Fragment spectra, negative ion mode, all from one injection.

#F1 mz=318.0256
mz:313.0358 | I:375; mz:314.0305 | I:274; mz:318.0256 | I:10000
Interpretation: The ion is C14H8NO8-. This scan alone may not settle the call.

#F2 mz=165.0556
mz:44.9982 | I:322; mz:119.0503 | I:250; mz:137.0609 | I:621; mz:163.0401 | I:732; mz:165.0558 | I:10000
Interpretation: Neutral losses: CO to 137.0609, CH2O2 to 119.0503. The ion is C9H9O3-.

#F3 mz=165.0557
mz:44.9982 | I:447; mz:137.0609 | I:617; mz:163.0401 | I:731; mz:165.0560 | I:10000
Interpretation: Neutral losses: CO to 137.0609. The ion is C9H9O3-.

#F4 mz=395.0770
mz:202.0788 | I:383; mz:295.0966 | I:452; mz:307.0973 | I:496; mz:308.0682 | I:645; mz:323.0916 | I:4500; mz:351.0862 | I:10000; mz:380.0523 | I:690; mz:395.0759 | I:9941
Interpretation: Neutral losses: CO2 to 351.0862. C21H15O8-; most likely C21H16O8 as [M-H]-. No structure assigned.

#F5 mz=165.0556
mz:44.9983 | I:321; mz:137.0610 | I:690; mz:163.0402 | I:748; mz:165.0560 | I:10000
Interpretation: Neutral losses: CO to 137.0610. The ion is C9H9O3-.

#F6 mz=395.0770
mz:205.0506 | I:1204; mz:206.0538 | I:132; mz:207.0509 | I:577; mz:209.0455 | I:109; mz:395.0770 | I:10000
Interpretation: C21H15O8-; most likely C21H16O8 as [M-H]-. No structure assigned.
Ranked candidates for C21H16O8 [M-H]-: Preussomerin M, COC1CC(=O)c2cccc3c2C12Oc1ccc(O)c4c1C(O3)(O2)C(O)CC4=O: 0.28 | O=C(C=Cc1ccc(O)c(C(=O)O)c1)C=C(O)C=Cc1ccc(O)c(C(=O)O)c1: 0.04 | not listed: 0.68

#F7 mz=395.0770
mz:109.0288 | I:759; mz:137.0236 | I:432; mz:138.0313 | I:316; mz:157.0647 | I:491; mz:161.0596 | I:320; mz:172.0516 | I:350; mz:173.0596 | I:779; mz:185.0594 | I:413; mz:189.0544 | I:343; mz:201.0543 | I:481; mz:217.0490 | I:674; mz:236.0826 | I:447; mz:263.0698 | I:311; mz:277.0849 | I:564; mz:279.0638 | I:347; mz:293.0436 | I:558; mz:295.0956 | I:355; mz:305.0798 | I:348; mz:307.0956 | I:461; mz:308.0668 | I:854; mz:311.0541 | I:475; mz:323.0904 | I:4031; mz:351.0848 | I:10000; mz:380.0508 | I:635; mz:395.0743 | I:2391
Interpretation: Best ion formula, uncertain: C21H15O8-. This scan alone may not settle the call.

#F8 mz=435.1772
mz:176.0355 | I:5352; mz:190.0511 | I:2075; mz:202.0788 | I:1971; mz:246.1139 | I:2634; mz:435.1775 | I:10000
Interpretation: Best ion formula, uncertain: C21H27N2O8-.

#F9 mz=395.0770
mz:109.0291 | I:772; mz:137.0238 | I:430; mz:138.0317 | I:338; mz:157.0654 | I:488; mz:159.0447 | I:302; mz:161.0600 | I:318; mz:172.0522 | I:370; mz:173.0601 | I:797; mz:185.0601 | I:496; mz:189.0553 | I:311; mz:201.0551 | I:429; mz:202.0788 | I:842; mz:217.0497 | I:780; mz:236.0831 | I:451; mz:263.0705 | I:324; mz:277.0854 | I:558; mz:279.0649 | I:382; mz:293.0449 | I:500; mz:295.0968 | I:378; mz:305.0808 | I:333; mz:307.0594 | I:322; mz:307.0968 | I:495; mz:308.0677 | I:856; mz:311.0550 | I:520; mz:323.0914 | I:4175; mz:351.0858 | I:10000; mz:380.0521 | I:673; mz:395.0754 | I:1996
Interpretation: C21H15O8-; most likely C21H16O8 as [M-H]-. No structure assigned.

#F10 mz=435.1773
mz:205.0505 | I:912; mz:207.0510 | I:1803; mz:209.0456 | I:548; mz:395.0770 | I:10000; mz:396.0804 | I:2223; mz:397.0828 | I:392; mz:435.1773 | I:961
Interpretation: The ion is C21H27N2O8-. This scan alone may not settle the call. Much of the strong signal is not assigned to this ion.

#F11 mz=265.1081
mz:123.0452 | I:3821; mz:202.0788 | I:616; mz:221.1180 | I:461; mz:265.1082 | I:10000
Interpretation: Neutral losses: CO2 to 221.1180. C14H17O5-; most likely C14H18O5 as [M-H]-. No structure assigned.

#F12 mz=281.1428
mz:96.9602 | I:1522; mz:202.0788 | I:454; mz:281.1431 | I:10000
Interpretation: C12H25O5S-; most likely C12H26O5S as [M-H]-. No structure assigned.

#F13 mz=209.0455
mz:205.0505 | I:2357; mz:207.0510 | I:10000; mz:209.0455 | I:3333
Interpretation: The ion is C10H9O5-. This scan alone may not settle the call. Much of the strong signal is not assigned to this ion.

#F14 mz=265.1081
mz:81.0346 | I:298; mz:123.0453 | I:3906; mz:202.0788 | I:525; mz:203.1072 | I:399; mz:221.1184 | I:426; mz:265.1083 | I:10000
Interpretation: Neutral losses: CO2 to 221.1184. C14H17O5-; most likely C14H18O5 as [M-H]-. No structure assigned.

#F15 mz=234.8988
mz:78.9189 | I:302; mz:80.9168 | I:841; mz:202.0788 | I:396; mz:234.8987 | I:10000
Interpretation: Best ion formula, uncertain: C7H3BrClO2-. What was isolated is the M+2 isotope of that ion.

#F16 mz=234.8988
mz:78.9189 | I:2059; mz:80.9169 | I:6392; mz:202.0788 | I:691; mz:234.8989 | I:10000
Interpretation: Best ion formula, uncertain: C7H3BrClO2-. What was isolated is the M+2 isotope of that ion.

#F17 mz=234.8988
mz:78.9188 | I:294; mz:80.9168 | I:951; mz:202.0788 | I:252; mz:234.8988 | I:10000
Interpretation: Best ion formula, uncertain: C7H3BrClO2-. What was isolated is the M+2 isotope of that ion.

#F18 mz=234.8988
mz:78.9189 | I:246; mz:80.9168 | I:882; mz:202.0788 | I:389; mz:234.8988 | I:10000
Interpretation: Best ion formula, uncertain: C7H3BrClO2-. What was isolated is the M+2 isotope of that ion.

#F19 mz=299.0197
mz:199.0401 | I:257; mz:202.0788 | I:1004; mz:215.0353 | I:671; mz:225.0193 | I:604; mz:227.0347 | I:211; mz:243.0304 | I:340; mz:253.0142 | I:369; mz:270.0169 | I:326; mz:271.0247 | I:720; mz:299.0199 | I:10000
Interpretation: Neutral losses: CO to 271.0247, CH2O2 to 253.0142, C2H2O3 to 225.0193. The ion is C15H7O7-.
